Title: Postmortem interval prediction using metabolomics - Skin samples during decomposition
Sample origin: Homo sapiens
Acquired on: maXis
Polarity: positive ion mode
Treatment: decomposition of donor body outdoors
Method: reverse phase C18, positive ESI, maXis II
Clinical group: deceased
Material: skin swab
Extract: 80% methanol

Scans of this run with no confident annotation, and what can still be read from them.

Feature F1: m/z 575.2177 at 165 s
Minor [≤ 5 %]: 234.0862 | Moderate [5–20 %]: 366.1439, 262.0953, 262.1176, 367.1309 [C23H20NaO3+], 267.0862 | Major [> 20 %]: 365.1339 [C20H22NaO5+], 337.1060, 261.1134 [C15H17O4+], 338.1090
What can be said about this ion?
Best ion formula, uncertain: C31H36NaO9+. A better scan would help confirm this. Estimated probability 0.66.

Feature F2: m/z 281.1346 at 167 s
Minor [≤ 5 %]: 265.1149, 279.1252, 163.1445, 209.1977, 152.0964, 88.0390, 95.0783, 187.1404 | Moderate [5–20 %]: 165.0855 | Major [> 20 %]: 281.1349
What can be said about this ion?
Small ions: 88.0390 C3H6NO2+. No formula scored well. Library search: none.

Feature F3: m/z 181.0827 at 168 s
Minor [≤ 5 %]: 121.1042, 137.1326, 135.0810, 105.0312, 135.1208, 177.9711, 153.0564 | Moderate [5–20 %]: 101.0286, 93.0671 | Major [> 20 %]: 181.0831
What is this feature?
Best ion formula, uncertain: C8H14NaO3+.

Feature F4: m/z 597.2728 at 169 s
Moderate [5–20 %]: 283.1236, 181.0501 [C9H9O4+], 338.1038 | Major [> 20 %]: 289.1663 [C14H25O6+], 253.1422 [C14H21O4+], 337.1121 [C13H21O10+], 283.1523 [C15H23O5+], 290.1689, 235.1289, 271.1529 [C14H23O5+]
Identity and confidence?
Ion C26H45O15+, likely [M+H]+ of C26H44O15; structure open. A better scan would help confirm this. Estimated probability 0.87.

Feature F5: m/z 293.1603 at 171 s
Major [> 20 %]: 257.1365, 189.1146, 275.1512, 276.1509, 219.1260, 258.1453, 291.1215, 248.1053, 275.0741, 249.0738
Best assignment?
Losses from the precursor: H2O to 275.1512, C2H7N to 248.1053. No formula scored well. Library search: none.

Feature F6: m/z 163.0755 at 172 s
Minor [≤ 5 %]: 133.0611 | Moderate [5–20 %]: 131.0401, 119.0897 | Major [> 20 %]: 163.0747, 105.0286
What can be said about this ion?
Composition C10H11O2+; not identified further. A better scan would help confirm this.

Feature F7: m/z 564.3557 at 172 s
Moderate [5–20 %]: 177.1148, 548.3292 [C23H50NO13+], 338.0944 [C8H20NO13+], 89.0605 [C4H9O2+], 365.1042, 251.1200, 283.1551 [C15H23O5+] | Major [> 20 %]: 564.3528 [C24H54NO13+ (precursor)], 337.1024, 547.3337 [C24H51O13+]
What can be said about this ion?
Best ion formula, uncertain: C24H54NO13+. A better scan would help confirm this. Estimated probability 0.72.

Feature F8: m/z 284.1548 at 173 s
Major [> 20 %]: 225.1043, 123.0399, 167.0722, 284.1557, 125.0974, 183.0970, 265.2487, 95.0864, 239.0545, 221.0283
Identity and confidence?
Small ions: 95.0864 C7H11+. No formula scored well. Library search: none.

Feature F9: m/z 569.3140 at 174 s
Minor [≤ 5 %]: 337.1077 [C11H22NaO10+], 365.1389 [C13H26NaO10+], 250.1204, 338.1066, 468.1562, 323.1382 | Moderate [5–20 %]: 249.1135 [C14H17O4+], 249.0746, 267.1328 | Major [> 20 %]: 569.3141 [C24H50NaO13+ (precursor)]
What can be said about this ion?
[M+Na]+ of C24H50O13; best candidate, uncertain: dodecaethylene glycol, OCCOCCOCCOCCOCCOCCOCCOCCOCCOCCOCCOCCO. Likely class: Organooxygen compounds. This ion alone may not settle the call. Estimated probability 0.55.

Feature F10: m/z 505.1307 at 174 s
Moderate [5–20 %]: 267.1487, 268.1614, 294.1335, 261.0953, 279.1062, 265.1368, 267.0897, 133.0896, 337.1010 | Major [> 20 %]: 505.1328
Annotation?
Composition C22H26NaO12+; not identified further. This ion alone may not settle the call.

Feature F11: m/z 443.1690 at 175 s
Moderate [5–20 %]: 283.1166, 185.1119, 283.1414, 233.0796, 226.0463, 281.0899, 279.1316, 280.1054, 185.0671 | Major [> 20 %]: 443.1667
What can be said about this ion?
Best ion formula, uncertain: C22H28NaO8+. A better scan would help confirm this.

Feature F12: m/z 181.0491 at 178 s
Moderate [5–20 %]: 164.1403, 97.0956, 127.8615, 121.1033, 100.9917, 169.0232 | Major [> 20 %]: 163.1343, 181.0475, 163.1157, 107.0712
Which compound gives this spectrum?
Best ion formula, uncertain: C9H9O4+. A better scan would help confirm this. Some main peaks are unassigned, so the spectrum may be mixed.

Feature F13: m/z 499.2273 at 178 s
Minor [≤ 5 %]: 261.1135 [C15H17O4+], 383.1697 | Moderate [5–20 %]: 267.1586, 181.0497 [C9H9O4+], 338.1055, 185.1127, 267.1322, 339.1129 | Major [> 20 %]: 337.1040 [C18H18NaO5+]
What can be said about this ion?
Best ion formula, uncertain: C26H36NaO8+. This ion alone may not settle the call. Estimated probability 0.71.

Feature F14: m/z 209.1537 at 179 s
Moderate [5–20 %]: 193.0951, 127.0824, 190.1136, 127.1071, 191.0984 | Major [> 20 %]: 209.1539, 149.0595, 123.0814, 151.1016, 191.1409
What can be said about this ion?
Best ion formula, uncertain: C13H21O2+. Some main peaks are unassigned, so the spectrum may be mixed.

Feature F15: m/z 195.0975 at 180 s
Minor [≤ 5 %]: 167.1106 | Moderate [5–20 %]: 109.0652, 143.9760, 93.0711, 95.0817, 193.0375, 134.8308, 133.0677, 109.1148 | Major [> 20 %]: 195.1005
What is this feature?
Composition C9H16NaO3+; not identified further. This ion alone may not settle the call.
